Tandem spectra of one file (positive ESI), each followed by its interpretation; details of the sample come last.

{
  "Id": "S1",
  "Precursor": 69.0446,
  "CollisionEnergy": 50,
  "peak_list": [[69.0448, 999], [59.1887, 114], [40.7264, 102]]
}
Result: Composition C3H5N2+; not identified further. May be an in-source fragment. RT = 13.7 min

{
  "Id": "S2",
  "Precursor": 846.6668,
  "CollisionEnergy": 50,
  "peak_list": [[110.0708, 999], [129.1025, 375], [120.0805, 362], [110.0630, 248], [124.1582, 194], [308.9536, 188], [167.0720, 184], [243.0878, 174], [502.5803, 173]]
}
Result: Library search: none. No formula scored well. By mass alone: 129.1025 C6H13N2O+, 120.0805 C8H10N+, 110.0708 C5H8N3+. Often a marker: 120.0805 (phenylalanine immonium), 110.0708 (histidine immonium); isomers are possible. The spectrum may be mixed. RT = 13.7 min

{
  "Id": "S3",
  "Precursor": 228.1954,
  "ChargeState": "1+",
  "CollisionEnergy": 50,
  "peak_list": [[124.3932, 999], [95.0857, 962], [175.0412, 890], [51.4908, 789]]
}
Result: Composition C13H26NO2+; not identified further. This scan alone may not settle the call. Much of the strong signal is not assigned to this ion. RT = 13.7 min

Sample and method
Organism: Homo sapiens (uninfected)
Acquired on: Thermo Orbitrap Exploris 240
Health: uninfected
Time: 12 h
Dose: 41 µM
Material: red blood cells
Sample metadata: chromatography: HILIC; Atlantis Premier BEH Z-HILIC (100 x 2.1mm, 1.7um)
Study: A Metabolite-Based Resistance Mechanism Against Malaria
